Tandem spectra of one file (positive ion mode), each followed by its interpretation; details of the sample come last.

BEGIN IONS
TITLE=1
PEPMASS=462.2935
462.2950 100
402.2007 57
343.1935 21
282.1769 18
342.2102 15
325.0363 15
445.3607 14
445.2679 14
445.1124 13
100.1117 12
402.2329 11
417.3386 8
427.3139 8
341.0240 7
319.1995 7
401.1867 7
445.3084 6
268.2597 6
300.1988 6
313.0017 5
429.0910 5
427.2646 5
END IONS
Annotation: Precursor loses NH3 to 445.2679. Low-mass fragments fit 100.1117 C6H14N+. Retention 115 s.

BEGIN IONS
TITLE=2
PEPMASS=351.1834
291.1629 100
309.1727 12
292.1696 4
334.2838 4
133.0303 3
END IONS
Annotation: Reads as metal adduct ion. Confidence 0.52. Retention 82 s.

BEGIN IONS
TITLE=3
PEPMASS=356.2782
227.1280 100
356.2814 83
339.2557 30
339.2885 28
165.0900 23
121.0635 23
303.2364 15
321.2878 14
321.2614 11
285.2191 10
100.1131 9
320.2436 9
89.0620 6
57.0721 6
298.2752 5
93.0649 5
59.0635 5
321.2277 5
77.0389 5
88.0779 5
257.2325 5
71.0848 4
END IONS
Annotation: [M+NH4]+ of C20H34O4; best candidate, uncertain: CC(C)(C)CC(C)(C)c1ccc(OCCOCCOCCO)cc1. This scan alone may not settle the call. Confidence 0.59. Retention 82 s.
Structure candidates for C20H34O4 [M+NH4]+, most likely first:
59% CC(C)(C)CC(C)(C)c1ccc(OCCOCCOCCO)cc1
5% CCCCCC(C)(C)c1ccc(OCCOCCOCCO)cc1
36% other
Annotated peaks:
71.0848 C5H11+
77.0389 C6H5+
165.0900 C10H13O2+
227.1280 C12H19O4+
298.2752 C18H36NO2+
339.2557 C20H35O4+
356.2814 C20H38NO4+ precursor

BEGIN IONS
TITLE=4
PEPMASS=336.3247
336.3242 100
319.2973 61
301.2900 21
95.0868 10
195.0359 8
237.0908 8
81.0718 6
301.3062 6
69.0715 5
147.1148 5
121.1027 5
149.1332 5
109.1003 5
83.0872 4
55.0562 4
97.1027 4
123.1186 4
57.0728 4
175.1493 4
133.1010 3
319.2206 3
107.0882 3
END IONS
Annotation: The ion is C22H42NO+. This scan alone may not settle the call. Retention 125 s.

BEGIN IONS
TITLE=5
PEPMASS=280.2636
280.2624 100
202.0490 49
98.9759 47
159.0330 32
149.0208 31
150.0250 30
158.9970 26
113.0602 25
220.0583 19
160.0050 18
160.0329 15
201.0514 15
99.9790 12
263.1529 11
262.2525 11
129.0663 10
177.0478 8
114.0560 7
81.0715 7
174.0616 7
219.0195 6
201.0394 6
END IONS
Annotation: Not annotated. Retention 84 s.

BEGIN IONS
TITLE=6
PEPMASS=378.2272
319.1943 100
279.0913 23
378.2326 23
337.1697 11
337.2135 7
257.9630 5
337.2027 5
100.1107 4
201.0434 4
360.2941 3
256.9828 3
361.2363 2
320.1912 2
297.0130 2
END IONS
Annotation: Not annotated. Retention 117 s.

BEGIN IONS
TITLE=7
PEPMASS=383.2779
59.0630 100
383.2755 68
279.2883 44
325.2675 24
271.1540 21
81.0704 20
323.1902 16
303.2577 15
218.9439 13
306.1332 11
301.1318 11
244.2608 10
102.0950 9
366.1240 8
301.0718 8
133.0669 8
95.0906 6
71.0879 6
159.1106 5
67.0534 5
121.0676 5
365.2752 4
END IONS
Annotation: The ion is C22H39O5+. This scan alone may not settle the call. Retention 79 s.

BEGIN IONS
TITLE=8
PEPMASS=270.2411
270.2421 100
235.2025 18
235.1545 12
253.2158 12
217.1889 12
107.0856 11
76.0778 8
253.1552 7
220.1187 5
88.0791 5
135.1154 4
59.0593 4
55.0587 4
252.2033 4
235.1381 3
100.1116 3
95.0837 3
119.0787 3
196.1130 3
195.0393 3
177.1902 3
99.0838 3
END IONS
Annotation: The ion is C16H32NO2+. Retention 81 s.

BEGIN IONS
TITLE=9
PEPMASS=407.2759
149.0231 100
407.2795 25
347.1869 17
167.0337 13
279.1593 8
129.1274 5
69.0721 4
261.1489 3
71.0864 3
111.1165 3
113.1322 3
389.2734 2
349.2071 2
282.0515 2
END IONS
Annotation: Ion C24H39O5+, likely [M+H]+ of C24H38O5; structure open. Likely class: Benzene and substituted derivatives. Confidence 0.76. Retention 111 s.
Annotated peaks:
129.1274 C8H17O+
149.0231 C8H5O3+
167.0337 C8H7O4+
279.1593 C16H23O4+
407.2795 C24H39O5+ precursor

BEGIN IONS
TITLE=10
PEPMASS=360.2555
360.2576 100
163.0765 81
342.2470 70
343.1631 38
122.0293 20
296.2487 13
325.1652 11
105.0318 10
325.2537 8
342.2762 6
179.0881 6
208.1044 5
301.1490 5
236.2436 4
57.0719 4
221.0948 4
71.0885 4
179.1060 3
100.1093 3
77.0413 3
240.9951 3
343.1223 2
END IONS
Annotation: Best ion formula, uncertain: C19H38NO3S+. Confidence 0.57. Retention 79 s.
Structure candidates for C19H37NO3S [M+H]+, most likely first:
7% N-palmitoyl-cysteine, CCCCCCCCCCCCCCCC(=O)NC(CS)C(=O)O
3% 2-amino-3-oxo-2-(sulfanylmethyl)octadecanoic acid, CCCCCCCCCCCCCCCC(=O)C(N)(CS)C(=O)O
90% other
Annotated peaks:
163.0765 C10H11O2+
179.0881 C11H15S+
179.1060 C11H15O2+
342.2470 C19H36NO2S+
360.2576 C19H38NO3S+ precursor

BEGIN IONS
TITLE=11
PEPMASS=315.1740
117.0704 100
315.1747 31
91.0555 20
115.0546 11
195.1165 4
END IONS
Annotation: Best ion formula, uncertain: C23H23O+. Confidence 0.78. Retention 97 s.
Annotated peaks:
91.0555 C7H7+
115.0546 C9H7+
117.0704 C9H9+
315.1747 C23H23O+ precursor

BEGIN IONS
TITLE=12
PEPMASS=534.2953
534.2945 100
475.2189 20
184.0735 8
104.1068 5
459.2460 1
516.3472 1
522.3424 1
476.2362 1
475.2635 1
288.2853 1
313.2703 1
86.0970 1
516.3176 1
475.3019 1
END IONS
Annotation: Best ion formula, uncertain: C24H50KNO7P+. This ion alone may not settle the call. Retention 105 s.

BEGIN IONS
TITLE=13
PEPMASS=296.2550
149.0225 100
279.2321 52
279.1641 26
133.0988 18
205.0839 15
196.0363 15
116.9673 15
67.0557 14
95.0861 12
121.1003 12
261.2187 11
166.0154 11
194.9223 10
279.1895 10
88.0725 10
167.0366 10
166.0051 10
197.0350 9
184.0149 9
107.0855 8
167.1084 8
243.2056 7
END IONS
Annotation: The ion is C18H34NO2+. This scan alone may not settle the call. Retention 96 s.

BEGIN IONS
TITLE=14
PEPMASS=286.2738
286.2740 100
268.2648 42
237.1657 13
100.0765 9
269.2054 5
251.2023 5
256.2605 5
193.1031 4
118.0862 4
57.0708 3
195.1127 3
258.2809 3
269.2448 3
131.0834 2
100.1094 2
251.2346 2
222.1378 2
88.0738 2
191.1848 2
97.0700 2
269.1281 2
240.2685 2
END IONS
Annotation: Ion C17H36NO2+, likely [M+H]+ of C17H35NO2; structure open. Confidence 0.79. Retention 127 s.
Annotated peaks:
57.0708 C4H9+
100.0765 C5H10NO+
118.0862 C5H12NO2+
258.2809 C16H36NO+
268.2648 C17H34NO+
286.2740 C17H36NO2+ precursor

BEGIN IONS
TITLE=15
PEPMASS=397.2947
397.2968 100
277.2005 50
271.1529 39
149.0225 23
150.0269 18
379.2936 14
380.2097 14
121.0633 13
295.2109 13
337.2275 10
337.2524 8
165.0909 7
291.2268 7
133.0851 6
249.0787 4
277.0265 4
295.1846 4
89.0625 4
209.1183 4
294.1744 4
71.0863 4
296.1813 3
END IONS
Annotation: Best ion formula, uncertain: C23H41O5+. This ion alone may not settle the call. Confidence 0.74. Retention 97 s.
Annotated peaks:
71.0863 C5H11+
149.0225 C8H5O3+
165.0909 C10H13O2+
209.1183 C12H17O3+
271.1529 C14H23O5+
277.2005 C14H29O5+
397.2968 C23H41O5+ precursor

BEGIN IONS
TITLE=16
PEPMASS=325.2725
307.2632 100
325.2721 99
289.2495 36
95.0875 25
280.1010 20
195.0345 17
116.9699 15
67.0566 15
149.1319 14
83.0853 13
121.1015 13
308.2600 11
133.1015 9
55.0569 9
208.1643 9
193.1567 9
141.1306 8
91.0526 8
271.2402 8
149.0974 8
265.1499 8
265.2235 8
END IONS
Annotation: The ion is C20H37O3+. Retention 79 s.

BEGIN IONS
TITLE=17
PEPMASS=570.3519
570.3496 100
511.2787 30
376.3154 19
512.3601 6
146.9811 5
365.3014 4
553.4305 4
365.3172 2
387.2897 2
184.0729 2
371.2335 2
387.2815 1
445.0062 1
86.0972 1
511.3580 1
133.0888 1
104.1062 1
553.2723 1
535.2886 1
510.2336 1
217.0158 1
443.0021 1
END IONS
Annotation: Tentatively the lipid LPC 20:2 (C28H54NO7P, [M+Na]+). Confidence 0.51. Retention 121 s.
Annotated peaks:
146.9811 C2H5NaO4P+
365.3014 C21H42NaO3+
511.2787 C25H45NaO7P+
570.3496 C28H54NNaO7P+ precursor

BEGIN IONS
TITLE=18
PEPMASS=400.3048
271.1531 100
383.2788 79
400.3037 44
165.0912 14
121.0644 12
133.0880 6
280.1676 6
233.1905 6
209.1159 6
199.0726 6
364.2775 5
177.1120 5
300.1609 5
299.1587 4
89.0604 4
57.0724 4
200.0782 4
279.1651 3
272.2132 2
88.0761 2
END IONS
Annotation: [M+NH4]+ of C22H38O5; best candidate, uncertain: Triton X-45(n=4), CC(C)(C)CC(C)(C)c1ccc(OCCOCCOCCOCCO)cc1. Likely class: Benzene and substituted derivatives. Confidence 0.68. Retention 80 s.
Structure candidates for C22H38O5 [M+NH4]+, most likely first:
68% Triton X-45(n=4), CC(C)(C)CC(C)(C)c1ccc(OCCOCCOCCOCCO)cc1
3% CCCCCC(C)(C)c1ccc(OCCOCCOCCOCCO)cc1
29% other
Annotated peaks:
121.0644 C8H9O+
165.0912 C10H13O2+
209.1159 C12H17O3+
271.1531 C14H23O5+
383.2788 C22H39O5+
400.3037 C22H42NO5+ precursor

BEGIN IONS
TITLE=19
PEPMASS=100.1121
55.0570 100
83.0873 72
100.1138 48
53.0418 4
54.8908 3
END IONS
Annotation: The ion is C6H14N+. Retention 81 s.

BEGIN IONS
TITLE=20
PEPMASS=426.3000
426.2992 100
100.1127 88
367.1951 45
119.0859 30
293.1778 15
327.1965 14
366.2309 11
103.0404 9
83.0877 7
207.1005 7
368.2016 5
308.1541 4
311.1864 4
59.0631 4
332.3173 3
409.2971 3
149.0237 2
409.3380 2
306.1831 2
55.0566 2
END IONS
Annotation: Best ion formula, uncertain: C27H40NO3+. Confidence 0.85. Retention 97 s.
Annotated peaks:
100.1127 C6H14N+
103.0404 C4H7O3+
119.0859 C9H11+
207.1005 C12H15O3+
327.1965 C21H27O3+
426.2992 C27H40NO3+ precursor

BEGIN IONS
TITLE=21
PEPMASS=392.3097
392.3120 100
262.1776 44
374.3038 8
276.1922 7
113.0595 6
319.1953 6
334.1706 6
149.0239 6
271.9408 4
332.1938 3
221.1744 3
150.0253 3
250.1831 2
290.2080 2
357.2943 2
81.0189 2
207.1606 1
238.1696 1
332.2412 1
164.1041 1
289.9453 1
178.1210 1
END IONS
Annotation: Best ion formula, uncertain: C22H43NNaO3+. Confidence 0.66. Retention 123 s.
Annotated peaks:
113.0595 C6H9O2+
262.1776 C14H25NNaO2+
276.1922 C15H27NNaO2+
374.3038 C22H41NNaO2+
392.3120 C22H43NNaO3+ precursor

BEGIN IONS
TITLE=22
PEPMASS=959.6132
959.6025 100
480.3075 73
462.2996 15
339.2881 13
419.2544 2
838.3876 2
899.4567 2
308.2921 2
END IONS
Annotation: Best ion formula, uncertain: C46H93N2O14P2+. Likely class: Glycerophospholipids. Confidence 0.85. Retention 119 s.
Annotated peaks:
339.2881 C21H39O3+
959.6025 C46H93N2O14P2+ precursor

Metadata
Organism or sample type: Homo sapiens
Sample: method: positive mode QTOF; material: cultured liver cells; strain: HepG2
Project: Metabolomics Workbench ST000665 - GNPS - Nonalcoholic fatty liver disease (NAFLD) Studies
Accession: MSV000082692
